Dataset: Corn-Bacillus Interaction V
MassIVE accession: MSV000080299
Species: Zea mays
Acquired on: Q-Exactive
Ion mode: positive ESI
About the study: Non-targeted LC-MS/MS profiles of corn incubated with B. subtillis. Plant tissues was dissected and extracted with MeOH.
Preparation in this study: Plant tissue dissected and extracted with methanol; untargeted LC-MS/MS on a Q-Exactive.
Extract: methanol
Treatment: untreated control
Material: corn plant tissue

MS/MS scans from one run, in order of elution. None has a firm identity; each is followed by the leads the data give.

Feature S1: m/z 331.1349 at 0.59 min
strong (>30%): 169.0499 [C8H9O4+ (loss of C5H15NaO4)] 171.0630 [C6H12NaO4+ (loss of C7H12O4)] 331.1357 [precursor]
medium (5-30%): 151.0391 [C8H7O3+ (loss of C5H17NaO5)] 170.0838 185.0422 [C6H10NaO5+ (loss of C7H14O3)]
weak (<5%): 85.0294 [C4H5O2+] 86.0975 127.0404 139.0400 [C7H7O3+ (loss of C6H17NaO5)] 153.0565 170.0510 265.0631 308.9045
Result: Ion formula probably C13H24NaO8+.

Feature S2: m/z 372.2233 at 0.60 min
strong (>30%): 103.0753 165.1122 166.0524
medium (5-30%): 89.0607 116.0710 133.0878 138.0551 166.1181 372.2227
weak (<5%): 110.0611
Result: Low-mass fragments fit 138.0551 C7H8NO2+, 116.0710 C5H10NO2+, 103.0753 C5H11O2+.

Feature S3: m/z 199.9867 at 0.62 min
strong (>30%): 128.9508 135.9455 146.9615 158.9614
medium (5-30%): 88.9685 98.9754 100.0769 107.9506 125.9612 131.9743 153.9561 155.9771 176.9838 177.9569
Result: Likely inorganic or metal-containing ion.

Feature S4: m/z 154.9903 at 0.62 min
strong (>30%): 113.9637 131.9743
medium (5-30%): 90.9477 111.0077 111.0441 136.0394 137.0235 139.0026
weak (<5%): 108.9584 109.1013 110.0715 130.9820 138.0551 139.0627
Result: Likely inorganic or metal-containing ion.

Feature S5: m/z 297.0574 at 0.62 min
strong (>30%): 185.0421 [C6H10NaO5+ (loss of C5H4O3)] 297.0571 [precursor]
medium (5-30%): 99.0805 [C6H11O+ (loss of C5H3NaO7)] 101.0598 [C5H9O2+ (loss of C6H5NaO6)] 119.0704 [C5H11O3+ (loss of C6H3NaO5)] 135.0052 [C5H4NaO3+ (loss of C6H10O5)] 135.0442 [C8H7O2+ (loss of C3H7NaO6)] 186.0454 232.9283 250.9386 276.0752
weak (<5%): 84.9606 85.0292 [C4H5O2+] 117.0924
Result: Ion C11H14NaO8+, likely [M+Na]+ of C11H14O8; structure open.
Chance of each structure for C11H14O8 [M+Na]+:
- O=C(OC1OC(CO)C(O)C(O)C1O)c1ccco1 (in silico), p=0.11
- Erigeroside, O=c1ccocc1OC1OC(CO)C(O)C(O)C1O, p=0.05
- not listed, p=0.84

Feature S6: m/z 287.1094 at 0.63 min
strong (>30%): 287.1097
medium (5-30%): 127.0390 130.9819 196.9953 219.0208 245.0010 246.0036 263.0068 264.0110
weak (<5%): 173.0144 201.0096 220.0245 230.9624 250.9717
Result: Not annotated.

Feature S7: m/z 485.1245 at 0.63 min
strong (>30%): 347.0951 [C12H20NaO10+ (loss of C7H6O3)] 485.1266 [precursor]
medium (5-30%): 184.1709 348.1017
weak (<5%): 259.0813 [C11H15O7+] 260.2656
Result: Ion C19H26NaO13+, likely [M+Na]+ of C19H26O13; structure open. This ion alone may not settle the call.

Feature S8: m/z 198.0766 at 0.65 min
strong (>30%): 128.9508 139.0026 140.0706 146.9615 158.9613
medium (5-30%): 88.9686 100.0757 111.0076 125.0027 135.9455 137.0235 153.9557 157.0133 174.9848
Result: Ion formula probably C9H12NO4+. This ion alone may not settle the call. Some main peaks are unassigned, so the spectrum may be mixed.

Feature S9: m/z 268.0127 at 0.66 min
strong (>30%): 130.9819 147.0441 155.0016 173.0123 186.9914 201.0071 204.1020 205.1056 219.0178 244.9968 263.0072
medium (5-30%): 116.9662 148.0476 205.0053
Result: Unknown.

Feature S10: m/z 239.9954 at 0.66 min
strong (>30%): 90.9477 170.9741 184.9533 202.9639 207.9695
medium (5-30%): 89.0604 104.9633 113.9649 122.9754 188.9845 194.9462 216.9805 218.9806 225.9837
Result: Likely inorganic or metal-containing ion.

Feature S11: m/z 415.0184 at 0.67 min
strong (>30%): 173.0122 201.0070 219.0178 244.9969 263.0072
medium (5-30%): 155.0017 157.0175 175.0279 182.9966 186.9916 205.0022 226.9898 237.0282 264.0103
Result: Likely metal adduct ion.

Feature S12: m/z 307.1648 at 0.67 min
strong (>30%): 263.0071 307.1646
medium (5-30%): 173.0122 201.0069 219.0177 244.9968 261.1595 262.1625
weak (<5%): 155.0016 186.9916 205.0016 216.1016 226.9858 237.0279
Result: Likely calcium adduct ion: CaC10H27N4O4+.

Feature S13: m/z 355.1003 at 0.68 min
strong (>30%): 193.0473 [C8H10NaO4+ (loss of C6H10O5)] 355.1002 [precursor]
medium (5-30%): 85.0286 [C4H5O2+] 97.0292 [C5H5O2+] 105.0196 127.0391 [C6H7O3+] 166.0522 185.0445 [C8H9O5+ (loss of C6H11NaO4)] 192.0422 [C10H8O4+•] 194.0816 195.0317 195.0633 [C8H12NaO4+ (loss of C6H8O5)] 231.0537 263.0116
Result: Ion C14H20NaO9+, likely [M+Na]+ of C14H20O9; structure open. Likely class: Organooxygen compounds.
Chance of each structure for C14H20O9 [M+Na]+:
- Leonuriside A, COc1cc(O)cc(OC)c1OC1OC(CO)C(O)C(O)C1O, p=0.08
- Koaburaside, COc1cc(OC2OC(CO)C(O)C(O)C2O)cc(OC)c1O, p=0.05
- not listed, p=0.87

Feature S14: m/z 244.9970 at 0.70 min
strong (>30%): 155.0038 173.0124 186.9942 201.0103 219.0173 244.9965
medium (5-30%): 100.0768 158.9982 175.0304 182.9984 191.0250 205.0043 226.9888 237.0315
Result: Likely metal adduct ion.

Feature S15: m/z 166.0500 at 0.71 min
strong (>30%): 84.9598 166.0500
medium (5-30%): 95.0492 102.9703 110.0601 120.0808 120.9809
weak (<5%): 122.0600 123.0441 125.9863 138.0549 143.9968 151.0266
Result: Likely calcium adduct ion: CaC2H12N3O3+.

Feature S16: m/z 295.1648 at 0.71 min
strong (>30%): 86.0966 [C5H12N+] 295.1648 [precursor]
medium (5-30%): 87.0998
weak (<5%): 107.0491 [C7H7O+ (loss of C8H16N2O3)] 135.0440 [C8H7O2+ (loss of C7H16N2O2)] 136.0757 158.9967 162.0914 [C10H12NO+ (loss of C5H11NO3)] 186.9914 190.0863 [C11H12NO2+ (loss of C4H11NO2)] 205.0023 208.0969 [C11H14NO3+ (loss of C4H9NO)] 249.1594 [C14H21N2O2+ (loss of CH2O2)]
Result: Tentatively H-Leu-Tyr-OH, CC(C)CC(N)C(=O)NC(Cc1ccc(O)cc1)C(=O)O or a related isomer (C15H22N2O4, [M+H]+). A better scan would help confirm this.
Chance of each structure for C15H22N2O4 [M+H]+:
- H-Leu-Tyr-OH, CC(C)CC(N)C(=O)NC(Cc1ccc(O)cc1)C(=O)O, p=0.13
- Ile-Tyr, CCC(C)C(N)C(=O)NC(Cc1ccc(O)cc1)C(=O)O, p=0.09
- not listed, p=0.78

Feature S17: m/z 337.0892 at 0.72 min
strong (>30%): 185.0421 [C6H10NaO5+ (loss of C8H8O3)] 337.0891 [precursor]
medium (5-30%): 175.0368 [C8H8NaO3+ (loss of C6H10O5)] 186.0483
weak (<5%): 85.0295 [C4H5O2+] 139.0406 157.0282
Result: Ion C14H18NaO8+, likely [M+Na]+ of C14H18O8; structure open.

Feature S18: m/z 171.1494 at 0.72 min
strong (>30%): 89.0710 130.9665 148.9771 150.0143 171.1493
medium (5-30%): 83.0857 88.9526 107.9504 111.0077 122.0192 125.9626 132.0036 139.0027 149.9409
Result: Ion formula probably C9H19N2O+. The call may need more than this one scan. Some main peaks are unassigned, so the spectrum may be mixed.

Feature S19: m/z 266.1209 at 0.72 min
strong (>30%): 147.0441 [C9H7O2+ (loss of C5H13NS)] 204.1020 [C12H14NO2+ (loss of C2H6S)]
medium (5-30%): 148.0474 205.1054
Result: Ion C14H20NO2S+, likely [M]+ of C14H20NO2S; structure open.
Chance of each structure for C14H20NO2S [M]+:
- C[S+](C)CCCNC(=O)C=Cc1ccc(O)cc1 (in silico), p=0.24
- not listed, p=0.76

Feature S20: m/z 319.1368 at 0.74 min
strong (>30%): 319.1362 [precursor]
medium (5-30%): 85.0285 [C4H5O2+] 139.0390 [C7H7O3+ (loss of C5H17NaO5)] 140.0424
weak (<5%): 95.0492 [C6H7O+] 97.0285 [C5H5O2+] 121.0284 [C7H5O2+ (loss of C5H19NaO6)] 127.0388 [C6H7O3+ (loss of C6H17NaO5)] 141.0441 145.0497 [C6H9O4+ (loss of C6H15NaO4)] 157.0837 [C6H14NaO3+ (loss of C6H10O5)] 219.0179 237.0284
Result: Ion C12H24NaO8+, likely [M+Na]+ of C12H24O8; structure open.

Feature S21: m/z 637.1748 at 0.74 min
strong (>30%): 185.0421 [C6H10NaO5+] 323.0735 [C13H16NaO8+] 337.0892 [C14H18NaO8+]
medium (5-30%): 324.0769 338.0922
weak (<5%): 161.0232 [C9H5O3+] 186.0457 323.0208 323.0381 [C12H12NaO9+]
Result: Ion C27H34NaO16+, likely [M+Na]+ of C27H34O16; structure open.

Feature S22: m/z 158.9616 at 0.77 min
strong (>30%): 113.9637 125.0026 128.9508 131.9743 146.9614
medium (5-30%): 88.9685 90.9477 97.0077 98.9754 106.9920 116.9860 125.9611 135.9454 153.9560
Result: Likely inorganic or metal-containing ion.

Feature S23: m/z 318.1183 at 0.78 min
strong (>30%): 139.0390 [C7H7O3+ (loss of C6H13NO5)]
medium (5-30%): 85.0285 [C4H5O2+] 95.0492 [C6H7O+] 121.0285 [C7H5O2+ (loss of C6H15NO6)] 140.0423
weak (<5%): 97.0285 127.0390 145.0496
Result: Tentatively Benzoic acid + 1O, O-Hex, O=C(O)c1ccc(OC2OC(CO)C(O)C(O)C2O)cc1 or a related isomer (C13H16O8, [M+NH4]+). Likely class: Organooxygen compounds.
Chance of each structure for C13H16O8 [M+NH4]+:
- Benzoic acid + 1O, O-Hex, O=C(O)c1ccc(OC2OC(CO)C(O)C(O)C2O)cc1, p=0.14
- glucosyl salicylate, O=C(OC1OC(CO)C(O)C(O)C1O)c1ccccc1O, p=0.04
- 1-(4-Hydroxybenzoyl)glucose, O=C(OC1OC(CO)C(O)C(O)C1O)c1ccc(O)cc1, p=0.04
- not listed, p=0.78

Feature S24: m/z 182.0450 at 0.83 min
strong (>30%): 113.9638 136.0394 [C7H6NO2+ (loss of CH2O2)] 164.0343 [C8H6NO3+ (loss of H2O)]
medium (5-30%): 131.9743 137.0429 141.9587 159.9693 165.0379
weak (<5%): 90.9477 182.0449 [precursor]
Result: [M+H]+ of C8H7NO4; probably DIBOA, O=C1C(O)Oc2ccccc2N1O or a near isomer.
Chance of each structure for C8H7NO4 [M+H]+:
- DIBOA, O=C1C(O)Oc2ccccc2N1O, p=0.47
- O=C1Nc2ccc(O)cc2OC1O, p=0.04
- not listed, p=0.49

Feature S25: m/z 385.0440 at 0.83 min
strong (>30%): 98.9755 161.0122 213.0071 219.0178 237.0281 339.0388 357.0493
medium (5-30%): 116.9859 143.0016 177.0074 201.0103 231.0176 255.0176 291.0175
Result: Likely metal adduct ion.

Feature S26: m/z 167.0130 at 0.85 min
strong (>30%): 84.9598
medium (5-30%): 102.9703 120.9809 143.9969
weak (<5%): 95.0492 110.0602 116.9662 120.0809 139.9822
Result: Likely inorganic or metal-containing ion.

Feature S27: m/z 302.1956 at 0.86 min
strong (>30%): 102.0914 [C5H12NO+] 302.1957 [precursor]
medium (5-30%): 81.0701 [C6H9+] 103.0948 123.1169 [C9H15+ (loss of C6H13NO5)] 139.0390 [C7H7O3+ (loss of C8H21NO2)] 140.0425
weak (<5%): 84.0811 95.0494 124.1201 128.1067
Result: [M+H]+ of C15H27NO5; best candidate, uncertain: CC1(C)CC(OC(=O)CCC(=O)O)CC(C)(C)N1CCO.
Chance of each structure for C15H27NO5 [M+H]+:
- CC1(C)CC(OC(=O)CCC(=O)O)CC(C)(C)N1CCO, p=0.65
- CC1(C)CC(O)CC(C)(C)N1CCOC(=O)CCC(=O)O, p=0.05
- CCON1C(C)(C)CC(OC(=O)CCC(=O)O)CC1(C)C, p=0.04
- CC(O)N1C(C)(C)CC(OC(=O)CCC(=O)O)CC1(C)C, p=0.03
- not listed, p=0.23

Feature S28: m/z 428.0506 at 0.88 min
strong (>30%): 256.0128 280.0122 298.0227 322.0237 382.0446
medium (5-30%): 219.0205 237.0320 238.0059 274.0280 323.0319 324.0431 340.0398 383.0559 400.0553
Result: Likely metal adduct ion.

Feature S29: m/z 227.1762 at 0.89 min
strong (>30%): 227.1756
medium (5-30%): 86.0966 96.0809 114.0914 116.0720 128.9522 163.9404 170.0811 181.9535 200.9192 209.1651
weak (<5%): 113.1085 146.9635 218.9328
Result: Ion formula probably C12H23N2O2+.
